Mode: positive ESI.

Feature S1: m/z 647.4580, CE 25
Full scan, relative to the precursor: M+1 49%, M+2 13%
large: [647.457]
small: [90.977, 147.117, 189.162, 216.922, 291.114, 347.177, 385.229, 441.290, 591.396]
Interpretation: [M+H]+ of C42H63O3P; a weak lead is Irgafos 168, CC(C)(C)c1ccc(OP(Oc2ccc(C(C)(C)C)cc2C(C)(C)C)Oc2ccc(C(C)(C)C)cc2C(C)(C)C)c(C(C)(C)C)c1 or something close to it. It comes off at 1240 s.
Chance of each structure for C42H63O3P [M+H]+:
Irgafos 168, CC(C)(C)c1ccc(OP(Oc2ccc(C(C)(C)C)cc2C(C)(C)C)Oc2ccc(C(C)(C)C)cc2C(C)(C)C)c(C(C)(C)C)c1, p=40%
tris(3,5-ditert-butylphenyl) phosphite, CC(C)(C)c1cc(OP(Oc2cc(C(C)(C)C)cc(C(C)(C)C)c2)Oc2cc(C(C)(C)C)cc(C(C)(C)C)c2)cc(C(C)(C)C)c1, p=7%
not listed, p=53%
Fragment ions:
147.117 C11H15+
291.114 C16H20O3P+
347.177 C20H28O3P+
591.396 C38H56O3P+ (loss of C4H8)
647.457 C42H64O3P+ (precursor)

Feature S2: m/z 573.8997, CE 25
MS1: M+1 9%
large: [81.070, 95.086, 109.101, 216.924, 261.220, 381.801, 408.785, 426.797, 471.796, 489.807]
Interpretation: Likely inorganic or metal-containing ion. A better scan would help confirm this. It comes off at 1241 s.

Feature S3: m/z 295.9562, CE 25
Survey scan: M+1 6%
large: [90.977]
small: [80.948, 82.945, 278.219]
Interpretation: Likely inorganic or metal-containing ion. It comes off at 1241 s.

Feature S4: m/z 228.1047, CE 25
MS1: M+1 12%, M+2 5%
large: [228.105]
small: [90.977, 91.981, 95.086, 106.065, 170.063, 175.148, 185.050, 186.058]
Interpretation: Precursor loses C3H6 to 186.058. By mass alone: 106.065 C7H8N+, 95.086 C7H11+. It comes off at 1241 s.

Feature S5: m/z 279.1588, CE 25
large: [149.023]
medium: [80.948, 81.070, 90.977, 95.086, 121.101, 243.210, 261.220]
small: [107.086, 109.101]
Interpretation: C16H23O4+; most likely C16H22O4 as [M+H]+. No structure assigned. Class: Benzene and substituted derivatives. The spectrum may be mixed. It comes off at 1241 s.
Chance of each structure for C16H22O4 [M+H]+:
Dibutyl phthalate, CCCCOC(=O)c1ccccc1C(=O)OCCCC, p=16%
not listed, p=84%
Fragment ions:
81.070 C6H9+
95.086 C7H11+
107.086 C8H11+
109.101 C8H13+
121.101 C9H13+
149.023 C8H5O3+

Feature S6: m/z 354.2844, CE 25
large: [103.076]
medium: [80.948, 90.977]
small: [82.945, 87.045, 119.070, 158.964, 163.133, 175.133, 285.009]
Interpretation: Tentative composition C17H40NO6+. It comes off at 1240 s.
Chance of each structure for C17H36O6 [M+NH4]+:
CCCCOCCOCCOCOCCOCCOCCCC, p=33%
not listed, p=67%
Fragment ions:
87.045 C4H7O2+
103.076 C5H11O2+
119.070 C5H11O3+
163.133 C8H19O3+
175.133 C9H19O3+

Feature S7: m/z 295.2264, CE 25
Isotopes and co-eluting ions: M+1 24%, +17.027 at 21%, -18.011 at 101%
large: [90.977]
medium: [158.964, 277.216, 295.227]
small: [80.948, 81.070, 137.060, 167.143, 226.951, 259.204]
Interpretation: C18H31O3+; most likely C18H30O3 as [M+H]+. No structure assigned. Some main peaks are unassigned, so the spectrum may be mixed. It comes off at 1240 s.

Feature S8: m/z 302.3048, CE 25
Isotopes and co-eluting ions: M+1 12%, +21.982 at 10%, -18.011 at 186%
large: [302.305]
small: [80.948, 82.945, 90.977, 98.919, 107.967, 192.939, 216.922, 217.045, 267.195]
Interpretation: No confident match or formula. It comes off at 1240 s.

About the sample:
Species: Homo sapiens
Acquired on: ABI Sciex 6600 TripleTOF
This injection: genotype: circLARP2 knockout; strain: PLC/PRF/5 (PLC) hepatocellular carcinoma cell line; material: Cultured cells; chromatography: HILIC; ACQUITY UPLC BEH Amide (100 x 2.1mm,1.7um)
Title: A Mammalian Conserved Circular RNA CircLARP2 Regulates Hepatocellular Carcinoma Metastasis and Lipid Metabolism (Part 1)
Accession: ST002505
